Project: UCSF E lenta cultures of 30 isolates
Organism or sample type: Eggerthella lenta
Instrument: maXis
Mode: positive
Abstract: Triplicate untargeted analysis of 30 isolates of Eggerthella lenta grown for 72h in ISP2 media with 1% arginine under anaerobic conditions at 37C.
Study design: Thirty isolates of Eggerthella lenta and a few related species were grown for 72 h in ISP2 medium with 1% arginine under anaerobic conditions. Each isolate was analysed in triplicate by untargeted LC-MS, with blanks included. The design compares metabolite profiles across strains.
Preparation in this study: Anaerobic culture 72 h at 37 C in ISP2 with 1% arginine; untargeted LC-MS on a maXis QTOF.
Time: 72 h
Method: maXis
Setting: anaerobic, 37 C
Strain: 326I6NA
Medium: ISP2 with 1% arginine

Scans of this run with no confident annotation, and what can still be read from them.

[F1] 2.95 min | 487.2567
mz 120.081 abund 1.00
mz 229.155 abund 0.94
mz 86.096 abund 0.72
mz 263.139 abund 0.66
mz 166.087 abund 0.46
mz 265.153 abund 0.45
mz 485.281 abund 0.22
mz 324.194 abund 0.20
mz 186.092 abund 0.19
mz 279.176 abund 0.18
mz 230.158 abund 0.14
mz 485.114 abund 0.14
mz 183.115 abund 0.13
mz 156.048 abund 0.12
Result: Ion formula probably C25H35N4O6+.
Assigned peaks: 279.176: C20H23O+ | 263.139: C14H19N2O3+ | 229.155: C11H21N2O3+ | 186.092: C12H12NO+ | 166.087: C9H12NO2+ | 120.081: C8H10N+ | 86.096: C5H12N+

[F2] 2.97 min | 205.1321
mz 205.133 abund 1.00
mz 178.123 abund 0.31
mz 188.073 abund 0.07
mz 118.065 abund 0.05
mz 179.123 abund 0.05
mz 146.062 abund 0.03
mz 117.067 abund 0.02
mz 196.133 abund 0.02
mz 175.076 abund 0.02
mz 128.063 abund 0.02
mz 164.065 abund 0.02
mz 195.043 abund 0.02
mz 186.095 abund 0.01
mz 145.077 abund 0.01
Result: The ion is C10H18N2NaO+. A better scan would help confirm this.

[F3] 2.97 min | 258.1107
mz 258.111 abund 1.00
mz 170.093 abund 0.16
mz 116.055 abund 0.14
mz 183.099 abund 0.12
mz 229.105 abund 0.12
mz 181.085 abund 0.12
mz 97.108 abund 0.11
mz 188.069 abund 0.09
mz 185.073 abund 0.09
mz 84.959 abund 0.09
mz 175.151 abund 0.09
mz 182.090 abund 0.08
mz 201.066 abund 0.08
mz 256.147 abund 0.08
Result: Ion formula probably C13H17NNaO3+. This ion alone may not settle the call.

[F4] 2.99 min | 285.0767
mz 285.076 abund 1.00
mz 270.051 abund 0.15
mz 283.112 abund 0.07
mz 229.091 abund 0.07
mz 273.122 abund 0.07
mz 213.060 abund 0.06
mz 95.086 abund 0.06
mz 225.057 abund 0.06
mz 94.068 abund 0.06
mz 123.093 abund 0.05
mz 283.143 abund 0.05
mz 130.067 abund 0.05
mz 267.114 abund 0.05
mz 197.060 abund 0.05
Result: Fragments with one fitting formula: 123.093 C7H11N2+.

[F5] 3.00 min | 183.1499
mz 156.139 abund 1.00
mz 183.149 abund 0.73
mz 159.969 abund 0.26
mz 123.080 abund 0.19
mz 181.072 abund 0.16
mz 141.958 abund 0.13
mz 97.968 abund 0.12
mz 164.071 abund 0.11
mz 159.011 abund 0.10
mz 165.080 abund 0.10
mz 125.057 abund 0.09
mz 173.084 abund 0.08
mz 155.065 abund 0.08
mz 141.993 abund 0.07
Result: Ion formula probably C10H19N2O+.
Assigned peaks: 183.149: C10H19N2O+ (precursor) | 156.139: C9H18NO+ (loss of HCN) | 123.080: C8H11O+ (loss of C2H8N2)

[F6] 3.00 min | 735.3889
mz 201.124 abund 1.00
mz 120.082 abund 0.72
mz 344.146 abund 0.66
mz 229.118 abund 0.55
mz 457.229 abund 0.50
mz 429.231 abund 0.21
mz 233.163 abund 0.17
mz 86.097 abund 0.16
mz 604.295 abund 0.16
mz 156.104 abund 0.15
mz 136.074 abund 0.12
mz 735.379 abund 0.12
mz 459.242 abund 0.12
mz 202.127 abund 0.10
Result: C35H55N6O11+; most likely C35H54N6O11 as [M+H]+. No structure assigned. A better scan would help confirm this.
Assigned peaks: 459.242: C15H35N6O10+ | 229.118: C10H17N2O4+ | 201.124: C9H17N2O3+ | 86.097: C5H12N+

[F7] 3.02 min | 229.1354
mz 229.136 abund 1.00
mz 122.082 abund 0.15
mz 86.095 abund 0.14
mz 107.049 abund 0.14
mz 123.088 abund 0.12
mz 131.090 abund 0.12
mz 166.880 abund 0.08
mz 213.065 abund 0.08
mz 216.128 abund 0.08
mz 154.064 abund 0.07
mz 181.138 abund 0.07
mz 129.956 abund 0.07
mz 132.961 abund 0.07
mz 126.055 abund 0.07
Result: Ion formula probably C14H17N2O+. A better scan would help confirm this.

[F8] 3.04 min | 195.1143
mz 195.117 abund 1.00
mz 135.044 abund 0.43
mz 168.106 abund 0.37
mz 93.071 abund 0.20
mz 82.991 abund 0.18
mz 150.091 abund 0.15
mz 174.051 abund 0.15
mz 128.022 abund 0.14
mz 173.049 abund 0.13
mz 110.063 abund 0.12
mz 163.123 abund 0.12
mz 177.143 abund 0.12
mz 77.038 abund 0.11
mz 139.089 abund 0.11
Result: Fragments with one fitting formula: 163.123 C10H15N2+, 93.071 C7H9+, 77.038 C6H5+.

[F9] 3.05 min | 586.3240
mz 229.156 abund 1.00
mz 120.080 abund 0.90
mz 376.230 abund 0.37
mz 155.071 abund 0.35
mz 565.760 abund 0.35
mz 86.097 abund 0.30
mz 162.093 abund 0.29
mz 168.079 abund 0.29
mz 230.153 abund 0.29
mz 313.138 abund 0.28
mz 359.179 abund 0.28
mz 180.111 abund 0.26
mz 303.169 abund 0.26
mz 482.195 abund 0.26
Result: Fragments with one fitting formula: 86.097 C5H12N+. Often a marker: 86.097 (leucine or isoleucine immonium); isomers are possible.

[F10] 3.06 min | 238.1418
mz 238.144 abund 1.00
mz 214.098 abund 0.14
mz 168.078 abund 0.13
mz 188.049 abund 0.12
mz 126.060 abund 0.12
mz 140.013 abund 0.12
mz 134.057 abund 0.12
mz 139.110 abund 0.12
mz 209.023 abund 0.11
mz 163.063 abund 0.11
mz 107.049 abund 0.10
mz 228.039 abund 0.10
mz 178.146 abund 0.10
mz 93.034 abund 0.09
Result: Not annotated.

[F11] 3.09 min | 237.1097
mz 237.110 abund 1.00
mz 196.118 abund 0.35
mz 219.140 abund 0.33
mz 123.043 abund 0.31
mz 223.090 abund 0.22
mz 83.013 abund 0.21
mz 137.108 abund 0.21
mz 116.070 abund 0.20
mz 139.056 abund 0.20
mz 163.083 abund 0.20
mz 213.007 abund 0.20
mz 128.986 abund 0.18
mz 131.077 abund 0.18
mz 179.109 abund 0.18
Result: Ion formula probably C11H18NaO4+. A better scan would help confirm this. Much of the strong signal is not assigned to this ion.

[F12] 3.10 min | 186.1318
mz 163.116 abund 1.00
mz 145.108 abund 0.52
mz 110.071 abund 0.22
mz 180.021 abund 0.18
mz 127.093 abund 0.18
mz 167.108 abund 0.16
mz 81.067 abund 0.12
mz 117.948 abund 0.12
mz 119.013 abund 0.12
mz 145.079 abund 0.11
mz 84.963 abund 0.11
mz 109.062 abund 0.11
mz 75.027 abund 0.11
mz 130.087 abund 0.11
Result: Unknown.

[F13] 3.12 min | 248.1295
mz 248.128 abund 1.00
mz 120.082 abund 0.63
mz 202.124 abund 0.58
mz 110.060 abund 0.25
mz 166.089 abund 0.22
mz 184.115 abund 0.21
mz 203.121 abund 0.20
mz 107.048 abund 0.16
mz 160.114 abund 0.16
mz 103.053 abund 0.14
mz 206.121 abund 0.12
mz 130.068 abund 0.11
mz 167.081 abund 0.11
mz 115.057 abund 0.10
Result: C14H18NO3+; most likely C14H17NO3 as [M+H]+. No structure assigned.

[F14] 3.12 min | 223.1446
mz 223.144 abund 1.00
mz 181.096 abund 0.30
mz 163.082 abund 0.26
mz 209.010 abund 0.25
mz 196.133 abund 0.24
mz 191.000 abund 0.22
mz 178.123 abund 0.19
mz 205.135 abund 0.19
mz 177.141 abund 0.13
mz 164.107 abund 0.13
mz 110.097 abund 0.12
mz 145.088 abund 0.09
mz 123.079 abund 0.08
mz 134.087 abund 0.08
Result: Ion formula probably C12H19N2O2+.

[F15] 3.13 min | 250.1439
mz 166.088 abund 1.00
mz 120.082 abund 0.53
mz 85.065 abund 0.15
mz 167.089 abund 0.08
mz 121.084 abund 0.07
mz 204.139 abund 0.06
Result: The ion is C14H20NO3+. A better scan would help confirm this. Much of the strong signal is not assigned to this ion.
